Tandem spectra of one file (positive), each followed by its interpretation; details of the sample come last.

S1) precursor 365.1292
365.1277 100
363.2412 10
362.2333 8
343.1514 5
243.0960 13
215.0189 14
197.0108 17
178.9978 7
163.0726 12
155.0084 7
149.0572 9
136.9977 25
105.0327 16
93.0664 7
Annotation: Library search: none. Tentative formulas, best first: C16H21N4O4S+, score 0.15. RT 390 s.

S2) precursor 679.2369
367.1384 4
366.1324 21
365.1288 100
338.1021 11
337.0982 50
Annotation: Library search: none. Tentative formulas, best first: C34H40NaO13+, score 0.09. RT 391 s.

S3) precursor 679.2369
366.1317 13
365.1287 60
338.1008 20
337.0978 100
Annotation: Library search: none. Tentative formulas, best first: C36H39O13+, score 0.12. RT 394 s.

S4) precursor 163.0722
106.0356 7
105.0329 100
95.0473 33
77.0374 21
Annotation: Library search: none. No confident formula. RT 396 s.

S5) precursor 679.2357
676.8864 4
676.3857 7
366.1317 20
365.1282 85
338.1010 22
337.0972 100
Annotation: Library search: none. Tentative formulas, best first: C36H39O13+, score 0.09. RT 400 s.

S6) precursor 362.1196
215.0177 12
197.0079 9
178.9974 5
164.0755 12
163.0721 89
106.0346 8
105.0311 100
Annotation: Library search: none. Tentative formulas, best first: C17H20N3O4S+, score 0.09. RT 405 s.

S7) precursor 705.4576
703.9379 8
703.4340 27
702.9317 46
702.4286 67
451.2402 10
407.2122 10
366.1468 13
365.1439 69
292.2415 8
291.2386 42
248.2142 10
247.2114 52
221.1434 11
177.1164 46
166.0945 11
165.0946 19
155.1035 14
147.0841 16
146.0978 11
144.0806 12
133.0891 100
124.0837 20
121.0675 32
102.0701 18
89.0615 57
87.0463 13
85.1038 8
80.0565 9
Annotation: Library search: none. No confident formula. Low-mass fragments fit 89.0615 C4H9O2+. RT 417 s.

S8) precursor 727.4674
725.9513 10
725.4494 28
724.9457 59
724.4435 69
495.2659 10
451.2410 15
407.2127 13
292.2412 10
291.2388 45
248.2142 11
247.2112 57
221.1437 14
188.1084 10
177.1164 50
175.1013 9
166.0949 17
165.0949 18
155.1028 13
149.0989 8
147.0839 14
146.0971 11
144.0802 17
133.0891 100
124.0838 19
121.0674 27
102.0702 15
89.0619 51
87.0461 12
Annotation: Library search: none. No confident formula. Low-mass fragments fit 87.0461 C4H7O2+. RT 417 s.

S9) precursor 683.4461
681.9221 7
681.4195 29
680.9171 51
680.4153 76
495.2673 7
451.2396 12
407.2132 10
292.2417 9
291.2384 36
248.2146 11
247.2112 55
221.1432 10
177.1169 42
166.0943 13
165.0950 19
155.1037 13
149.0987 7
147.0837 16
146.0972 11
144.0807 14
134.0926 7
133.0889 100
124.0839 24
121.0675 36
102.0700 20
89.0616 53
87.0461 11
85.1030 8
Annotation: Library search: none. No confident formula. Low-mass fragments fit 89.0616 C4H9O2+, 85.1030 C6H13+. RT 417 s.

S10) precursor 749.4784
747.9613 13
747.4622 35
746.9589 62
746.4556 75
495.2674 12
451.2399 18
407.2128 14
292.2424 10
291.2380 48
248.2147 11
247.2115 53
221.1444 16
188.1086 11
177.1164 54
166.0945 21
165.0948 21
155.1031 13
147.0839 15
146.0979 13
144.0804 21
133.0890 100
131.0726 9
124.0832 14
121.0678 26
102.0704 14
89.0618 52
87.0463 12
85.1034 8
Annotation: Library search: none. No confident formula. Low-mass fragments fit 89.0618 C4H9O2+. RT 418 s.

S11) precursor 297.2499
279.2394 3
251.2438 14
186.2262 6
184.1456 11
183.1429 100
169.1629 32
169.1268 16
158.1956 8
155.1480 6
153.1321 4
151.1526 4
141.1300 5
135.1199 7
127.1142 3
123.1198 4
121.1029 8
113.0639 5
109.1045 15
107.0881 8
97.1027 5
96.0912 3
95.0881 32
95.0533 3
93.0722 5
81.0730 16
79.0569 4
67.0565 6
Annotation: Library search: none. No confident formula. Mass differences fit CH2O2 to 251.2438. RT 424 s.

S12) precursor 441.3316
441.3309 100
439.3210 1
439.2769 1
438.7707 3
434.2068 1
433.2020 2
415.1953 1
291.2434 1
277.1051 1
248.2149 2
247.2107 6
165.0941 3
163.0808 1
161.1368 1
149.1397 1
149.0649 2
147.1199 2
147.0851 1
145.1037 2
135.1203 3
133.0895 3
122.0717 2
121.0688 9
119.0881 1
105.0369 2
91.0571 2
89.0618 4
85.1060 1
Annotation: Tentative composition C24H45N2O5+. This scan alone may not settle the call. RT 429 s.

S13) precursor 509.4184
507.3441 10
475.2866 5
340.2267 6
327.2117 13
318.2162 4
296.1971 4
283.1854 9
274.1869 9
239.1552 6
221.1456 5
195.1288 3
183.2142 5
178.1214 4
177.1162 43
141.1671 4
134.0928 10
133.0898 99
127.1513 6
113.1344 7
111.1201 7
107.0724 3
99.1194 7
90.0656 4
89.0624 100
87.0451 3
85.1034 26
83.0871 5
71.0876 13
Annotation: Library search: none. No confident formula. Low-mass fragments fit 113.1344 C8H17+, 83.0871 C6H11+, 71.0876 C5H11+. RT 443 s.

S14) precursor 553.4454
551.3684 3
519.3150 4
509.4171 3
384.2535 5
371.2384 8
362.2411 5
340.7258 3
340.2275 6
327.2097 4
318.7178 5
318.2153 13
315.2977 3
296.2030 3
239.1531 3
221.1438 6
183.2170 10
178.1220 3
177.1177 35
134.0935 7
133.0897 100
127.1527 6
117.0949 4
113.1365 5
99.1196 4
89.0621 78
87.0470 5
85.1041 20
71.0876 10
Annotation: Tentative composition C28H61N2O8+. This ion alone may not settle the call. Some main peaks are unassigned, so the spectrum may be mixed. RT 445 s.

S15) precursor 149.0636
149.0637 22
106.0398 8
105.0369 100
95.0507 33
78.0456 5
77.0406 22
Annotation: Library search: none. Tentative formulas, best first: C6H13O2S+, score 0.55. Under C6H13O2S+: fragment formulas: 105.0369 C4H9OS+, 95.0507 C6H7O+. RT 458 s.

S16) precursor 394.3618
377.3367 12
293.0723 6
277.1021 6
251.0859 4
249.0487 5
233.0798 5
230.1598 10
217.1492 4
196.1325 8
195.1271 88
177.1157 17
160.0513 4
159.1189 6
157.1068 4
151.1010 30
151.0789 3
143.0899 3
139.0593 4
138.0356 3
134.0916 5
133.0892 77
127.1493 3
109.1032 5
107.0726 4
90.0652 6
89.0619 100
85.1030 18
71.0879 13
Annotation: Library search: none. No confident formula. Mass differences fit NH3 to 377.3367. Low-mass fragments fit 85.1030 C6H13+. RT 459 s.

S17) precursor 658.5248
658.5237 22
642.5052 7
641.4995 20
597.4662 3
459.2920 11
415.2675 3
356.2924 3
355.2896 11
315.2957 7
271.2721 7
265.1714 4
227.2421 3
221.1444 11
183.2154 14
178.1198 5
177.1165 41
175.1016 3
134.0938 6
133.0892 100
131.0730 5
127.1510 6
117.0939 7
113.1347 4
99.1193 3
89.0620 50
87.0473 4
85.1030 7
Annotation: Tentative composition C37H72NO8+. This spectrum alone may not be enough to confirm it. RT 461 s.
Peak assignments: 85.1030 C6H13+; 459.2920 C24H43O8+; 641.4995 C37H69O8+; 658.5237 C37H72NO8+ (precursor)

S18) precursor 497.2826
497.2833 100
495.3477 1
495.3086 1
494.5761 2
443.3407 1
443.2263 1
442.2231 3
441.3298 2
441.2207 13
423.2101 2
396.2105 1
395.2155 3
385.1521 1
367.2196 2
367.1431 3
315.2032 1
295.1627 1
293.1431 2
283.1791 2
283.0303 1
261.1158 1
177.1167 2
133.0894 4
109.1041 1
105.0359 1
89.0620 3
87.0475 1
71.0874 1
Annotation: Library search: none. No confident formula. Mass differences fit C4H8 to 441.2207. Low-mass fragments fit 71.0874 C5H11+. RT 464 s.

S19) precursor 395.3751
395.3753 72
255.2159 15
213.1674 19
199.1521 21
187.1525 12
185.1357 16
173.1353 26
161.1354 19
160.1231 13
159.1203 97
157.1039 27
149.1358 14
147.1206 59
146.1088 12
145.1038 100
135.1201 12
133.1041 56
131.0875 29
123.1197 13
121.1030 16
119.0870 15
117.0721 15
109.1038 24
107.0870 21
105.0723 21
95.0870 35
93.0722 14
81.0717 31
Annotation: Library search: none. No confident formula. Low-mass fragments fit 121.1030 C9H13+, 107.0870 C8H11+, 95.0870 C7H11+, 81.0717 C6H9+. RT 468 s.

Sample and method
Study organism: Homo sapiens
Mass spectrometer: maXis
Preparation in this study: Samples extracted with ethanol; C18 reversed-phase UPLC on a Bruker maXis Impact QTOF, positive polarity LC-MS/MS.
Method: C18 RP-UPLC maXis Impact positive mode
MassIVE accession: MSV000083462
